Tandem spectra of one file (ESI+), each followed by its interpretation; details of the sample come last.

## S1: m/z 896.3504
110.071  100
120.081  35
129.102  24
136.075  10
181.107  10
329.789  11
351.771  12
Low-mass fragments fit 136.075 C8H10NO+, 129.102 C6H13N2O+, 110.071 C5H8N3+. Possible markers: 110.071 (histidine immonium). No confident formula. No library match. The spectrum may be mixed. It comes off at 13.1 min. CE 50.

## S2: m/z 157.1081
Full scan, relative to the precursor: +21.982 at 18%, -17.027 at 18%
43.633  14
49.233  15
68.953  17
70.065  100 [C4H8N+ (loss of C2H5N3O)]
81.537  16
113.107  32
Likely formula C6H12N4O ([M+H]+, ion C6H13N4O+). Confidence 0.77. It comes off at 13.1 min. CE 50.
Structure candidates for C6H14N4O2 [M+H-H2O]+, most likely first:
Arginine, NC(N)=NCCCC(N)C(=O)O, p=0.11
something else, p=0.89

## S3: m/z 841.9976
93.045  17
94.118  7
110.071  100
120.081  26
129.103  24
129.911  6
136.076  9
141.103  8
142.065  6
Low-mass fragments fit 142.065 C10H8N+, 129.103 C6H13N2O+, 120.081 C8H10N+, 110.071 C5H8N3+, 93.045 C5H5N2+. Possible markers: 120.081 (phenylalanine immonium), 110.071 (histidine immonium). No confident formula. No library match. It comes off at 13.1 min. CE 50.

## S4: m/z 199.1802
67.059  23
72.045  29 [C3H6NO+ (loss of C8H17N)]
74.097  100 [C4H12N+ (loss of C7H11NO)]
100.076  39 [C5H10NO+ (loss of C6H13N)]
176.159  22
Likely formula C11H22N2O ([M+H]+, ion C11H23N2O+). Likely class: Organic carbonic acids and derivatives. Confidence 0.90. It comes off at 13.1 min. CE 50.

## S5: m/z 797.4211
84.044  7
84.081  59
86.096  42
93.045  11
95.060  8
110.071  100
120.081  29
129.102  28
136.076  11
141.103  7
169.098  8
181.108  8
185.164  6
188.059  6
Low-mass fragments fit 136.076 C8H10NO+, 129.102 C6H13N2O+, 120.081 C8H10N+, 110.071 C5H8N3+, 95.060 C5H7N2+, 93.045 C5H5N2+, 86.096 C5H12N+, 84.081 C5H10N+, 84.044 C4H6NO+. Possible markers: 120.081 (phenylalanine immonium), 110.071 (histidine immonium), 86.096 (leucine or isoleucine immonium). No confident formula. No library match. It comes off at 13.1 min. CE 50.

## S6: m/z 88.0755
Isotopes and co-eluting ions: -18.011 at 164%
43.018  24 [C2H3O+ (loss of C2H7N)]
43.707  11
70.065  56 [C4H8N+ (loss of H2O)]
70.408  11
88.075  100 [precursor]
Likely formula C4H9NO ([M+H]+, ion C4H10NO+). Confidence 0.88. It comes off at 13.1 min. CE 50.
Structure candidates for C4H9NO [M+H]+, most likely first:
Dimethylacetamide, CC(=O)N(C)C, p=0.12
3-aminobutan-2-one, CC(=O)C(C)N, p=0.07
pyrrolidin-3-ol, OC1CCNC1, p=0.04
2-(1-Aziridinyl)ethanol, OCCN1CC1, p=0.03
something else, p=0.74

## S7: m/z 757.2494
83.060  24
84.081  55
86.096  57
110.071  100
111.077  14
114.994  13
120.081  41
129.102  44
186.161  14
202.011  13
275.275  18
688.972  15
Low-mass fragments fit 129.102 C6H13N2O+, 120.081 C8H10N+, 110.071 C5H8N3+, 86.096 C5H12N+, 84.081 C5H10N+, 83.060 C4H7N2+. Possible markers: 120.081 (phenylalanine immonium), 110.071 (histidine immonium), 86.096 (leucine or isoleucine immonium). No confident formula. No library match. The spectrum may be mixed. It comes off at 13.1 min. CE 50.

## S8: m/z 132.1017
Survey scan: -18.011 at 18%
44.049  22 [C2H6N+ (loss of C4H8O2)]
69.070  5 [C5H9+ (loss of CH5NO2)]
86.096  100 [C5H12N+ (loss of CH2O2)]
88.075  4 [C4H10NO+ (loss of C2H4O)]
90.055  5 [C3H8NO2+ (loss of C3H6)]
106.063  4
132.102  6 [precursor]
[M+H]+ of C6H13NO2; probably Leucine, CC(C)CC(N)C(=O)O or a near isomer. Likely class: Carboxylic acids and derivatives. Confidence 0.81. It comes off at 13.1 min. CE 50.
Structure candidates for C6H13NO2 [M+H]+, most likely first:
Leucine, CC(C)CC(N)C(=O)O, p=0.81
something else, p=0.19

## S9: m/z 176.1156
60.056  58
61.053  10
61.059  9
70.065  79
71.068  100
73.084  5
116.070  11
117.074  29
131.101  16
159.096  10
Low-mass fragments fit 116.070 C5H10NO2+, 70.065 C4H8N+. Possible markers: 70.065 (proline immonium). No confident formula. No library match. The spectrum may be mixed. It comes off at 13.1 min. CE 50.

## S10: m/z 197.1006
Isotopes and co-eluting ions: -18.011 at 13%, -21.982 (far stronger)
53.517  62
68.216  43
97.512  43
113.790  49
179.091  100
The ion is C6H14N4NaO2+. This scan alone may not settle the call. Some main peaks are unassigned, so the spectrum may be mixed. It comes off at 13.1 min. CE 50.

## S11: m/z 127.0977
43.029  16
68.049  16 [C4H6N+ (loss of CH5N3)]
85.076  100 [C4H9N2+ (loss of CH2N2)]
110.071  33 [C5H8N3+ (loss of NH3)]
127.097  65 [precursor]
Likely formula C5H10N4 ([M+H]+, ion C5H11N4+). Likely class: Organonitrogen compounds. Confidence 0.87. It comes off at 13.1 min. CE 50.
Structure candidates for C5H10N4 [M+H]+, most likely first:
2-(3-cyanopropyl)guanidine, N#CCCCN=C(N)N, p=0.49
5,6-dihydro-1H-pyridazine-2-carboximidamide, N=C(N)N1C=CCCN1, p=0.04
something else, p=0.47

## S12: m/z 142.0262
43.655  5
44.049  100 [C2H6N+ (loss of H3PO4)]
48.732  6
49.220  5
52.391  5
129.634  5
[M+H]+ of C2H8NO4P, probably Ethanolamine phosphate, NCCOP(=O)(O)O. This scan alone may not settle the call. Confidence 0.71. It comes off at 13.1 min. CE 50.
Structure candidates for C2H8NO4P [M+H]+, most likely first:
Ethanolamine phosphate, NCCOP(=O)(O)O, p=0.71
something else, p=0.29

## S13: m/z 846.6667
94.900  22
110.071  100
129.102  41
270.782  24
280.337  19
Low-mass fragments fit 129.102 C6H13N2O+, 110.071 C5H8N3+. Possible markers: 110.071 (histidine immonium). No confident formula. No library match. The spectrum may be mixed. It comes off at 13.1 min. CE 50.

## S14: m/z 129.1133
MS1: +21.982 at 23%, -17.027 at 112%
70.065  100 [C4H8N+ (loss of CH5N3)]
83.061  18 [C4H7N2+ (loss of CH6N2)]
112.087  18 [C5H10N3+ (loss of NH3)]
112.100  11
Likely formula C5H12N4 ([M+H]+, ion C5H13N4+). Confidence 0.86. It comes off at 13.1 min. CE 50.
Structure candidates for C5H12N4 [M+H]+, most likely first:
N=CCCCNC(=N)N (in silico), p=0.14
N=C(N)NCCN1CC1 (in silico), p=0.03
something else, p=0.83

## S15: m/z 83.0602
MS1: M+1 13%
42.034  100 [C2H4N+ (loss of C2H3N)]
77.858  5
83.060  33 [precursor]
The ion is C4H7N2+. This scan alone may not settle the call. Confidence 0.98. It comes off at 13.1 min. CE 50.

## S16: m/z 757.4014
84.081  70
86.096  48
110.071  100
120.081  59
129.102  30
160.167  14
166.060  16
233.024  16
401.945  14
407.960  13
Low-mass fragments fit 129.102 C6H13N2O+, 120.081 C8H10N+, 110.071 C5H8N3+, 86.096 C5H12N+, 84.081 C5H10N+. Possible markers: 120.081 (phenylalanine immonium), 110.071 (histidine immonium), 86.096 (leucine or isoleucine immonium). No confident formula. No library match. The spectrum may be mixed. It comes off at 13.1 min. CE 50.

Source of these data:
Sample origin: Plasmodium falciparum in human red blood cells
MS platform: Thermo Orbitrap Exploris 240
Treatment: vehicle (DMSO)
Time: 8 h
Material: red blood cells
Strain: PfD7-GFP
Health: infected
Run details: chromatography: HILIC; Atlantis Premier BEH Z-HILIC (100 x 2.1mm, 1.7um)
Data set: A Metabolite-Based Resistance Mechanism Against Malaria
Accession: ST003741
